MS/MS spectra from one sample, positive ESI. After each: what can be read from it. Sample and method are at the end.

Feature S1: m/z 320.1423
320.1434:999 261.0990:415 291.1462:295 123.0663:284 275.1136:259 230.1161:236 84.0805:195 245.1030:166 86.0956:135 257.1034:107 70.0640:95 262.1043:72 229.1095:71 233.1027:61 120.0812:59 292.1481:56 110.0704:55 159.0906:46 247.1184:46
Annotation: Fragments with one fitting formula: 159.0906 C10H11N2+, 110.0704 C5H8N3+, 86.0956 C5H12N+, 84.0805 C5H10N+. Commonly read as 86.0956 (leucine or isoleucine immonium), 84.0805 (lysine or pipecolate immonium), though other structures fit. Eluted at 4.0 min.

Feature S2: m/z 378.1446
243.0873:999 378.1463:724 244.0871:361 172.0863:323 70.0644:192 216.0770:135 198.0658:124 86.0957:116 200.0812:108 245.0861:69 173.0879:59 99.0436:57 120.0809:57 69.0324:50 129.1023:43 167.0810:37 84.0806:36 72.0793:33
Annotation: Fragments with one fitting formula: 172.0863 C10H10N3+, 99.0436 C5H7O2+, 86.0957 C5H12N+, 70.0644 C4H8N+. Commonly read as 70.0644 (proline immonium), though other structures fit. Eluted at 4.1 min.

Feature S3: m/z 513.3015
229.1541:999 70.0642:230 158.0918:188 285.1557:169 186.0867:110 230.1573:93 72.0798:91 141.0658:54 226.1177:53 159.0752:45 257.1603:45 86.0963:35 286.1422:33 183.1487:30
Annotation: Tentative composition C23H41N6O7+. Eluted at 4.2 min.
Assigned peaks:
  m/z 285.1557 C14H23NO5+•
  m/z 257.1603 C11H21N4O3+
  m/z 229.1541 C11H21N2O3+
  m/z 226.1177 C10H16N3O3+
  m/z 186.0867 C7H12N3O3+
  m/z 159.0752 C6H11N2O3+
  m/z 158.0918 C6H12N3O2+
  m/z 141.0658 C6H9N2O2+
  m/z 72.0798 C4H10N+
  m/z 70.0642 C4H8N+

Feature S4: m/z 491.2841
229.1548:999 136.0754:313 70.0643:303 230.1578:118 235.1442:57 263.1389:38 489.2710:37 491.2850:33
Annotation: Composition C25H39N4O6+; not identified further. A better scan would help confirm this. Eluted at 4.6 min.

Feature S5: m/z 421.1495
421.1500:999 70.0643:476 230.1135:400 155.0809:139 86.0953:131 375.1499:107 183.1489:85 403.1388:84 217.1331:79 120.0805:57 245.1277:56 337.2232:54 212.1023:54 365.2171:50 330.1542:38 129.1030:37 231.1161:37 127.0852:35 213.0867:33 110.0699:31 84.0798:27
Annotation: Losses from the precursor: H2O to 403.1388. Fragments with one fitting formula: 155.0809 C7H11N2O2+, 120.0805 C8H10N+, 86.0953 C5H12N+, 84.0798 C5H10N+, 70.0643 C4H8N+. Commonly read as 86.0953 (leucine or isoleucine immonium), 70.0643 (proline immonium), though other structures fit. Tentative formulas, best first: C22H21N4O5+, score 0.35. Eluted at 4.8 min.

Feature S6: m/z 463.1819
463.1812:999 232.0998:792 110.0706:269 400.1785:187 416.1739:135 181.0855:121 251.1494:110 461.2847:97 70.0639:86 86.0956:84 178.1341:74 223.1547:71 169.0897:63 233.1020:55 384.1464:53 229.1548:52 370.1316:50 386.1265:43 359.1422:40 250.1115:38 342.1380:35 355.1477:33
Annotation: Fragments with one fitting formula: 110.0706 C5H8N3+, 86.0956 C5H12N+. Commonly read as 110.0706 (histidine immonium), though other structures fit. Eluted at 4.8 min.

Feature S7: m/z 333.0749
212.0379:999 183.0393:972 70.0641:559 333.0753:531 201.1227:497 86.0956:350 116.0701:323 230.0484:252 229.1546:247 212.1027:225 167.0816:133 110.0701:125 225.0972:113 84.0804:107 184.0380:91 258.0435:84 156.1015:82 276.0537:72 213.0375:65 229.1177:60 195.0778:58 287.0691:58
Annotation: Fragments with one fitting formula: 156.1015 C8H14NO2+, 116.0701 C5H10NO2+, 110.0701 C5H8N3+, 86.0956 C5H12N+, 84.0804 C5H10N+. Commonly read as 86.0956 (leucine or isoleucine immonium), though other structures fit. Eluted at 4.8 min.

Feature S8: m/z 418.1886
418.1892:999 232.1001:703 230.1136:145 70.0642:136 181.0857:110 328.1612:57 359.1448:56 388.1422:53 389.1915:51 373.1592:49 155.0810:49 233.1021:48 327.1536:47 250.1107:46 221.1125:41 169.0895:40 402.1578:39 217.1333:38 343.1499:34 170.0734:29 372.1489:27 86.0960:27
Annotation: Fragments with one fitting formula: 155.0810 C7H11N2O2+, 70.0642 C4H8N+. Commonly read as 70.0642 (proline immonium), though other structures fit. Eluted at 5.0 min.

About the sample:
Organism or sample type: Burkholderia cenocepacia
Acquired on: impact II
Run details: genotype: wild type; medium: M9 minimal medium; strain: J2315; extract: C18 SPE; method: positive mode, impact II
Title: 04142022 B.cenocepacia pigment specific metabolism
